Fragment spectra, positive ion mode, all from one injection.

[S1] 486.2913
443.2512, 100% "C21H41NaO6P+ (loss of C2H5N)"; 176.9900, 96%; 444.2590, 20%
195.0018, 17% "C3H9NaO6P+"; 425.2408, 15% "C21H39NaO5P+ (loss of C2H7NO)"; 120.9678, 12% "C2H2O4P+"
445.2581, 12%; 486.2880, 9%; 311.2541, 9%
327.2948, 7%; 104.1072, 6% "C5H14NO+"; 363.2881, 6% "C21H40NaO3+"
145.9977, 5% "C2H6NNaO3P+"; 365.2964, 5%; 158.9771, 5%
459.2184, 5%; 427.2394, 5%; 447.2630, 4%
97.0641, 4% "C6H9O+"; 190.9541, 4%; 130.1017, 4%
155.0081, 4%; 119.0864, 4%; 192.1710, 4%
228.9868, 3%; 443.1839, 3%; 348.0737, 3%
Interpretation: Likely the lipid LPE O-18:2 (C23H46NO6P, [M+Na]+). Estimated probability 0.87. Retention time: 6.9 min.

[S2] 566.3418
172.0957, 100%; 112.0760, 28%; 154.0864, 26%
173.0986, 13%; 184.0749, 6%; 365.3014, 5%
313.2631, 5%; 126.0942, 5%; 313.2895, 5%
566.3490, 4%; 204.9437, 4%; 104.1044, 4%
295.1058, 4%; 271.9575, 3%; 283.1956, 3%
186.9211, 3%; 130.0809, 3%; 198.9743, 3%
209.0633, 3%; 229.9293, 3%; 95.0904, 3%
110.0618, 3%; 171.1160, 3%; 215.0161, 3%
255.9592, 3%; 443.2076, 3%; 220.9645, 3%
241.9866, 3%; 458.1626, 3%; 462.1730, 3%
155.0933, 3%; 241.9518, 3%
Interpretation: Low-mass fragments fit 154.0864 C8H12NO2+, 112.0760 C6H10NO+. No confident formula. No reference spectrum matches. Retention time: 6.9 min.

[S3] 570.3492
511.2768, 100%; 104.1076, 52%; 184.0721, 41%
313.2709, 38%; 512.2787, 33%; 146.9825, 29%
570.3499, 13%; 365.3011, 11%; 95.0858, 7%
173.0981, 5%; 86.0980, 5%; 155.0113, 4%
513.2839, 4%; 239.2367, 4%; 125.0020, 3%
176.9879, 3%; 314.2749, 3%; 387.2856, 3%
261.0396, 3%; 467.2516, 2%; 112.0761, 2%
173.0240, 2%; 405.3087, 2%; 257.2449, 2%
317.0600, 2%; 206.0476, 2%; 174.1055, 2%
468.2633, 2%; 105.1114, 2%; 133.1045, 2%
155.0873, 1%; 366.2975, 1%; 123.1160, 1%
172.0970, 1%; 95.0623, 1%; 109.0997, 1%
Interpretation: Ion formula C28H54NNaO7P+; adduct and structure open. Retention time: 6.9 min.

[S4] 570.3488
511.2776, 100% "C25H45NaO7P+ (loss of C3H9N)"; 313.2712, 66%; 104.1079, 48% "C5H14NO+"
184.0725, 38%; 512.2798, 26%; 146.9822, 22% "C2H5NaO4P+"
155.0093, 17%; 365.3050, 15% "C23H41O3+"; 172.0952, 9% "C6H15NNaO3+"
314.2737, 7%; 570.3571, 7% "precursor"; 112.0771, 6%
154.0880, 5%; 513.2869, 5%; 173.0208, 5%
86.0972, 5% "C5H12N+"; 366.3027, 5%; 176.9890, 4%
467.2464, 4%; 389.3000, 4%; 261.0332, 4%
387.2838, 3%; 98.9859, 3%; 81.0708, 3%
173.1009, 3%; 109.1043, 3%; 147.9871, 3%
463.2238, 3%; 147.1147, 2%; 123.1185, 2%
164.9895, 2%; 93.0741, 2%; 83.0878, 2%
155.0945, 2%; 185.0744, 2%; 95.0879, 2%
Interpretation: Tentatively the lipid LPC 20:2 (C28H54NO7P, [M+Na]+). Estimated probability 0.50. Retention time: 7.0 min.

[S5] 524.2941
184.0725, 100% "C5H15NO4P+"; 339.2865, 63%; 104.1076, 23% "C5H14NO+"
340.2899, 17%; 98.9846, 10% "H4O4P+"; 155.0091, 10%
173.0190, 9%; 124.9985, 9%; 337.2709, 7%
352.2838, 7% "C21H38NO3+"; 185.0739, 6%; 522.3541, 6%
353.2845, 4%; 88.0382, 4%; 469.2661, 3%
265.2513, 3%; 121.1028, 3%; 485.2633, 3%
504.3362, 3%; 106.0514, 3%; 266.2522, 3%
149.1312, 3%; 247.2414, 2%; 258.1035, 2%
135.1210, 2%; 240.1027, 2%; 341.2946, 2%
105.1130, 2%; 306.2855, 2%; 260.0520, 2%
109.1018, 2%; 179.1783, 2%; 97.1031, 2%
190.9659, 2%; 186.0787, 2%; 168.0068, 2%
Interpretation: Likely the lipid LPS 18:1 (C24H46NO9P, [M+H]+). This scan alone may not settle the call. Estimated probability 0.71. Retention time: 7.0 min.

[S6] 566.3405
172.0958, 100% "C8H14NO3+"; 154.0858, 54% "C8H12NO2+"; 112.0777, 22%
511.2798, 13%; 173.0995, 9%; 104.1058, 6%
136.0751, 4%; 108.0807, 4%; 86.0992, 4%
126.0931, 3%; 190.1078, 2%; 365.3058, 2%
98.0953, 2%; 463.2171, 2%; 313.2676, 2%
481.2289, 2%; 146.9878, 2%; 114.0593, 2%
381.1890, 2%; 184.0680, 2%; 378.0025, 2%
144.0675, 1%; 191.0666, 1%; 64.0150, 1%
111.0426, 1%; 98.0625, 1%; 477.2347, 1%
109.0654, 1%; 209.1404, 1%; 137.0773, 1%
131.0701, 1%; 96.0499, 1%; 217.1462, 1%
320.9411, 1%; 119.0480, 1%; 93.0549, 1%
Interpretation: Tentatively the lipid PE 22:1;O (C27H52NO9P, [M+H]+). This spectrum alone may not be enough to confirm it. Estimated probability 0.53. Retention time: 7.0 min.

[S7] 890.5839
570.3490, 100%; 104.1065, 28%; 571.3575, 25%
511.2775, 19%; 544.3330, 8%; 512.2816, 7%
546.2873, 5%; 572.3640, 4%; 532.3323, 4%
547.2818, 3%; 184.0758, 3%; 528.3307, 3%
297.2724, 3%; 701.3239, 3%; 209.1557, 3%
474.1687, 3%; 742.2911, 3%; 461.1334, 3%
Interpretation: Ion formula probably C50H85NO10P+. Retention time: 7.0 min.

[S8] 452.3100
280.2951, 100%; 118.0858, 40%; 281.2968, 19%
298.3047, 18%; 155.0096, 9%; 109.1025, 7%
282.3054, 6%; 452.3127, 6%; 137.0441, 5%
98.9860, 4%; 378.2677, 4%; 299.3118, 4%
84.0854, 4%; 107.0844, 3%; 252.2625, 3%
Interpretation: Ion formula C22H47NO6P+; adduct and structure open. This scan alone may not settle the call. Retention time: 7.1 min.

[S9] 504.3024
341.3037, 100% "C21H41O3+"; 184.0726, 38%; 120.9664, 26%
164.0067, 24%; 461.2651, 15% "C21H43NaO7P+ (loss of C2H5N)"; 342.3096, 15%
104.1071, 10% "C5H14NO+"; 195.0008, 10%; 181.0268, 10%
125.0019, 7%; 240.1004, 6% "C8H19NO5P+"; 313.2707, 5%
462.2588, 5% "C20H42NNaO7P+ (loss of C3H6)"; 109.1029, 5%; 285.2780, 5% "C18H37O2+"
86.0969, 5% "C5H12N+"; 97.1022, 5%; 364.2901, 4%
95.0853, 4% "C7H11+"; 363.2886, 3%; 117.0923, 3%
247.0944, 3%; 125.1259, 2%; 303.2933, 2%
89.0602, 2%; 286.2852, 2%; 111.1134, 2%
175.1485, 2%; 229.2131, 2%; 159.1402, 2%
176.9892, 2%; 341.2477, 2%; 365.2804, 2%
145.9964, 2%; 431.2261, 2%; 443.2583, 2%
Interpretation: Likely the lipid LPE 18:0 (C23H48NO7P, [M+Na]+). Estimated probability 0.85. Retention time: 7.1 min.

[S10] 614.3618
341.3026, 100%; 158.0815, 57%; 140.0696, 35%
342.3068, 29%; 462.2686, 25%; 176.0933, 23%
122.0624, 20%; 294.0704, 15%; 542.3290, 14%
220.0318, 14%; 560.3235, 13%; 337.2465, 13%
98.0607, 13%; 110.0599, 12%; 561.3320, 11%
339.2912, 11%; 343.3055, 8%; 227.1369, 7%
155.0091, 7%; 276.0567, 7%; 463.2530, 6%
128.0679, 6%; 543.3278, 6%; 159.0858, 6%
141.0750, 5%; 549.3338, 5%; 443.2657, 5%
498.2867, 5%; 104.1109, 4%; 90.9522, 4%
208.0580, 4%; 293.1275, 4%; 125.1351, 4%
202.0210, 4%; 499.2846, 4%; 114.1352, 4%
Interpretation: Ion formula probably C28H57NO11P+. Another ion of the same compound would help confirm this. Retention time: 7.1 min.

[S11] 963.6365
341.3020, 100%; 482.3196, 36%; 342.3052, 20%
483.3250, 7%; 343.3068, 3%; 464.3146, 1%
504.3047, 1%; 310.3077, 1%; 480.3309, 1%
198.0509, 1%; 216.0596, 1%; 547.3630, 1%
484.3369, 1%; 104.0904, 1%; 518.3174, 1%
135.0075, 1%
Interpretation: Ion formula probably C46H97N2O14P2+. Retention time: 7.1 min.

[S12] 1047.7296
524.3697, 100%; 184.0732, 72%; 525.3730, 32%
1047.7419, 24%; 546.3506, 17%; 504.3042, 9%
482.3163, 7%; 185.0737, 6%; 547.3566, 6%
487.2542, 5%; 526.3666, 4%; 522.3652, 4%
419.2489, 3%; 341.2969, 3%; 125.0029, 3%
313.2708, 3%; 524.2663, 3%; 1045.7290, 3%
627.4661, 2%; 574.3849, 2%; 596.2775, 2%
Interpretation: Ion formula probably C52H109N2O14P2+. Much of the strong signal is not assigned to this ion. Retention time: 7.2 min.

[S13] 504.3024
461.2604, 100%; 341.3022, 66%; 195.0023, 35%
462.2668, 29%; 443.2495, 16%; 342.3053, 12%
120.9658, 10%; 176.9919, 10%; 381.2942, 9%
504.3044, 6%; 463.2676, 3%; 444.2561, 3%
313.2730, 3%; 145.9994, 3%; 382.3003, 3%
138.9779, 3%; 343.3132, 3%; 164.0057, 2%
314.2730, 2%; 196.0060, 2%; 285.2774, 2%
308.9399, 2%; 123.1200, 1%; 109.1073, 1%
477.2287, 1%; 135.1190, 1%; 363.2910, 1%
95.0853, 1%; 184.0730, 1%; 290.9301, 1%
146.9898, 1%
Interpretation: Ion formula C23H48NNaO7P+; adduct and structure open. This scan alone may not settle the call. Retention time: 7.2 min.

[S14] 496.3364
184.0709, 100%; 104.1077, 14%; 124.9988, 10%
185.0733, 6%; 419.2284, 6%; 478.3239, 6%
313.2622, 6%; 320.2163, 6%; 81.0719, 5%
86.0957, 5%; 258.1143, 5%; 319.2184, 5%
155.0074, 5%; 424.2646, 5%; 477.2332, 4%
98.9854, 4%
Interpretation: Ion formula C24H51NO7P+; adduct and structure open. This scan alone may not settle the call. Retention time: 7.2 min.

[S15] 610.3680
172.0963, 100% "C8H14NO3+"; 341.3031, 64%; 112.0769, 15%
154.0858, 15% "C8H12NO2+"; 173.1008, 14%; 190.1046, 9%
342.2988, 8% "C20H40NO3+"; 462.2626, 5% "C22H41NO7P+"; 94.0688, 4%
313.1484, 4%; 344.1089, 4%; 487.2743, 4%
104.1079, 3%; 155.0882, 3%; 126.0959, 3%
127.0972, 3%; 146.9872, 3%; 113.0709, 2%
313.2733, 2%; 610.3729, 2% "precursor"; 123.0488, 2%
319.2443, 2%; 201.1638, 2%; 267.2612, 2%
146.0799, 2%; 343.2948, 2%; 283.0141, 2%
480.2797, 2%; 187.0460, 2%; 173.0255, 2%
184.0812, 2%; 100.0454, 2%; 137.1353, 2%
270.0740, 2%; 498.2809, 2%; 255.2246, 2%
Interpretation: Tentatively the lipid PC 21:1;O2 (C29H56NO10P, [M+H]+). This scan alone may not settle the call. Estimated probability 0.63. Retention time: 7.3 min.

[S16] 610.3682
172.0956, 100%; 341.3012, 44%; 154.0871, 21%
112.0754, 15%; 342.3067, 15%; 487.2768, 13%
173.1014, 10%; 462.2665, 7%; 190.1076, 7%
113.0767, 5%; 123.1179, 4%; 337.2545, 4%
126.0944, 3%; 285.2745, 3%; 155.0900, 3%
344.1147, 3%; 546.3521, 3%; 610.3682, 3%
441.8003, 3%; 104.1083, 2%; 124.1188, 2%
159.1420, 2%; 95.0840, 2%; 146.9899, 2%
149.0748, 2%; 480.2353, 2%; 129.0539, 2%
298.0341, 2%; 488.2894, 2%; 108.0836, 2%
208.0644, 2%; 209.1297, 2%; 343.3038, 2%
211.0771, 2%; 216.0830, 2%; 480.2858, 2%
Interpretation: Ion formula probably C29H57NO10P+. This scan alone may not settle the call. Retention time: 7.3 min.

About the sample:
Sample origin: Mus musculus
Instrument: maXis 4G
Preparation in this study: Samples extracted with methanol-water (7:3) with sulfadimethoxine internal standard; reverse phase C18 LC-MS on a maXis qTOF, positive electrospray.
Sample metadata: extract: methanol-water (7:3); treatment: vehicle; material: colon
Study: Bile acids gavage experiment
Tags: bile acids, mice
